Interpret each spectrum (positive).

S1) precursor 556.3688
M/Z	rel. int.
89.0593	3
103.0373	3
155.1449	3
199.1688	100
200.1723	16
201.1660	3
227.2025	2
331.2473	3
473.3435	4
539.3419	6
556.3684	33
Likely CCCCCCCCCC(=O)OCCOCCOCCOCCOCCOCCOCCOCC(=O)O (C26H50O11, [M+NH4]+). Elutes at 5.6 min.
Possible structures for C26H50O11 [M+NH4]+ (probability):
  CCCCCCCCCC(=O)OCCOCCOCCOCCOCCOCCOCCOCC(=O)O: 0.77
  something else: 0.23
Peak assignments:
  199.1688 C12H23O2+ (*CCOC(=O)CCCCCCCCC)
  539.3419 C26H51O11+ (loss of NH3)
  556.3684 C26H54NO11+ (precursor)

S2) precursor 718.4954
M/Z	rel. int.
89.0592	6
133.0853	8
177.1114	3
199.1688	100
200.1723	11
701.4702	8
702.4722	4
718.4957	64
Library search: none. Formula: undetermined. By mass alone: 133.0853 C6H13O3+, 89.0592 C4H9O2+. Elutes at 5.6 min.

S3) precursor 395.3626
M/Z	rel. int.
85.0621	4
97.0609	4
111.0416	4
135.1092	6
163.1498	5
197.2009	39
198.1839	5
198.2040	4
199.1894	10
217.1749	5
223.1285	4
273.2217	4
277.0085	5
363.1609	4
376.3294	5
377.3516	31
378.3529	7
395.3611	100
Tentative composition C24H47N2O2+. Elutes at 5.5 min.

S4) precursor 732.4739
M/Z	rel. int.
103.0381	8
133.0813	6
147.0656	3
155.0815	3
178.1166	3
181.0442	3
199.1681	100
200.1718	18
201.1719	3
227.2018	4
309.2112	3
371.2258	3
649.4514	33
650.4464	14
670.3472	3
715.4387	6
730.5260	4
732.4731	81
C34H70NO15+; most likely C34H66O15 as [M+NH4]+. No structure assigned. Class: Carboxylic acids and derivatives. This scan alone may not settle the call. Elutes at 5.7 min.
Possible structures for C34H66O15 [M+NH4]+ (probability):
  CCCCCCCCCC(=O)OCCOCCOCCOCCOCCOCCOCCOCCOCCOCCOCCOCC(=O)O: 0.46
  CCCCCCCCCC(=O)OCCOC(=O)COCCOCCOCCOCCOCCOCCOCCOCCOCCOCCO (in silico): 0.03
  something else: 0.51
Peak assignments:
  103.0381 C4H7O3+
  199.1681 C12H23O2+
  650.4464 C33H64NO11+ (loss of CH6O4)
  732.4731 C34H70NO15+ (precursor)

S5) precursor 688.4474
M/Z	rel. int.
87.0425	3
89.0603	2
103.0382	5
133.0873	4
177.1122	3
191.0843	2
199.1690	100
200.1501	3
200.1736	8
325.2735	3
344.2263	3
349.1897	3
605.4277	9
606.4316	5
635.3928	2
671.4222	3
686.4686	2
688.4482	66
Tentative composition C32H66NO14+. This scan alone may not settle the call. Elutes at 5.6 min.
Peak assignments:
  103.0382 C4H7O3+
  199.1690 C12H23O2+
  688.4482 C32H66NO14+ (precursor)

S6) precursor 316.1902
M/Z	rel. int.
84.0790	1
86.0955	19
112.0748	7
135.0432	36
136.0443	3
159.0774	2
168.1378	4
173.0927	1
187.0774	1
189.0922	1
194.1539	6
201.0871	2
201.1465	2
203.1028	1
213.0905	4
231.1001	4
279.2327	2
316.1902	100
Likely piperettine, O=C(CCCCC=Cc1ccc2c(c1)OCO2)N1CCCCC1 (C19H25NO3, [M+H]+). Elutes at 5.5 min.
Possible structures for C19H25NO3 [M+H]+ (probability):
  piperettine, O=C(CCCCC=Cc1ccc2c(c1)OCO2)N1CCCCC1: 0.77
  something else: 0.23
Peak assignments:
  86.0955 C5H12N+ (*N1CCCCC1)
  112.0748 C6H10NO+ (*C(=O)N1CCCCC1)
  135.0432 C8H7O2+
  168.1378 C10H18NO+ (*CCCCC(=O)N1CCCCC1)
  194.1539 C12H20NO+ (*C=CCCCCC(=O)N1CCCCC1)
  201.1465 C11H21O3+
  213.0905 C14H13O2+
  231.1001 C14H15O3+ (*C(=O)CCCCC=Cc1ccc2c(c1)OCO2)
  316.1902 C19H26NO3+ (precursor)

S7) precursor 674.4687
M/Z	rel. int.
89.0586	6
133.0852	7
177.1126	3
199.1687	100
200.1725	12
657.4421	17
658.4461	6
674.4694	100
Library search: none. Formula: undetermined. By mass alone: 133.0852 C6H13O3+, 89.0586 C4H9O2+. Elutes at 5.6 min.

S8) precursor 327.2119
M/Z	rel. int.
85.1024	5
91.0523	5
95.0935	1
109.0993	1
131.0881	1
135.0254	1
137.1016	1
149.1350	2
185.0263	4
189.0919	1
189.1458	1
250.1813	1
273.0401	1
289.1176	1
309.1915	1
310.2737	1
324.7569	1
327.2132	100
Tentative composition C16H32NaO5+. This ion alone may not settle the call. Elutes at 5.5 min.

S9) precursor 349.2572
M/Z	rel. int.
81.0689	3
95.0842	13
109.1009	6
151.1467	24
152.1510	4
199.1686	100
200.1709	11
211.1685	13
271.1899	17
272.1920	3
Likely 2-[2-[2-(2-hydroxyethoxy)ethoxy]ethoxy]ethyl decanoate, CCCCCCCCCC(=O)OCCOCCOCCOCCO (C18H36O6, [M+H]+). Class: Fatty Acyls. Elutes at 5.6 min.
Possible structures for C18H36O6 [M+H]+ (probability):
  2-[2-[2-(2-hydroxyethoxy)ethoxy]ethoxy]ethyl decanoate, CCCCCCCCCC(=O)OCCOCCOCCOCCO: 0.71
  something else: 0.29
Peak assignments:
  95.0842 C7H11+
  109.1009 C8H13+
  151.1467 C11H19+
  199.1686 C12H23O2+ (*CCOC(=O)CCCCCCCCC)
  271.1899 C15H27O4+ (loss of C3H10O2)

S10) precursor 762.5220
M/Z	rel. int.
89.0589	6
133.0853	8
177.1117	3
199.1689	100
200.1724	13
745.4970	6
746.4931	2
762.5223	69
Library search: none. Formula: undetermined. By mass alone: 133.0853 C6H13O3+, 89.0589 C4H9O2+. Elutes at 5.6 min.

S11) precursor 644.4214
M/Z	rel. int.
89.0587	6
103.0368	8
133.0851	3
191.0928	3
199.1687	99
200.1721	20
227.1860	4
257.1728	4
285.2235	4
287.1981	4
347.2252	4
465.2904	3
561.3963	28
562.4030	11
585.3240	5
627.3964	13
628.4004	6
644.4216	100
[M+NH4]+ of C30H58O13; best candidate, uncertain: CCCCCCCCCC(=O)OCCOCCOCCOCCOCCOCCOCCOCCOCCOCC(=O)O. Class: Carboxylic acids and derivatives. Elutes at 5.7 min.
Possible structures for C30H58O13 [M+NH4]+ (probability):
  CCCCCCCCCC(=O)OCCOCCOCCOCCOCCOCCOCCOCCOCCOCC(=O)O: 0.54
  something else: 0.46
Peak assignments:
  89.0587 C4H9O2+
  199.1687 C12H23O2+
  287.1981 C19H27O2+
  644.4216 C30H62NO13+ (precursor)

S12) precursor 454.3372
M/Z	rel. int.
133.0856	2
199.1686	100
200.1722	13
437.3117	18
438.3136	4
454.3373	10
Likely CCCCCCCCCC(=O)OCCOCCOCCOCCOCCOCCO (C22H44O8, [M+NH4]+). Class: Fatty Acyls. Elutes at 5.6 min.
Possible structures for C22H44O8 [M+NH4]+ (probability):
  CCCCCCCCCC(=O)OCCOCCOCCOCCOCCOCCO: 0.77
  something else: 0.23
Peak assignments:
  199.1686 C12H23O2+ (*CCOC(=O)CCCCCCCCC)
  454.3373 C22H48NO8+ (precursor)

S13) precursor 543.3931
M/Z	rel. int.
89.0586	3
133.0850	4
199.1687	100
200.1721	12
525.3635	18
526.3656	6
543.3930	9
[2M+H]+ of C18H25NO; a weak lead is 2-Nonylquinolin-4(1h)-One, CCCCCCCCCc1cc(=O)c2ccccc2[nH]1 or something close to it. This ion alone may not settle the call. Elutes at 5.6 min.
Peak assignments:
  199.1687 C12H23O2+
  543.3930 C36H51N2O2+ (precursor)

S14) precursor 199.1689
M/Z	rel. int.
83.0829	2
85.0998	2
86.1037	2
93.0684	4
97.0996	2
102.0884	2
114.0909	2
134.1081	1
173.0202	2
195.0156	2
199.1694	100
C12H23O2+; most likely C12H22O2 as [M+H]+. No structure assigned. Elutes at 5.5 min.

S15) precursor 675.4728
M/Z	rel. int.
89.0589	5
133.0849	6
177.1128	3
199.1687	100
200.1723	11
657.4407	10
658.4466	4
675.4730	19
[M+NH4]+ of C32H64O13; best candidate, uncertain: CCCCCCCCCC(=O)OCCOCCOCCOCCOCCOCCOCCOCCOCCOCCOCCO. The selected precursor is its M+1 isotope peak. Elutes at 5.6 min.

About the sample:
Organism or sample type: Homo sapiens
Instrument: maXis impact HD
Material: stool (fecal swab)
Method: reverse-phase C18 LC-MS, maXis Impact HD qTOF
Extract: 90% ethanol-water
Dataset: American Gut Phase 1 - Metabolomics
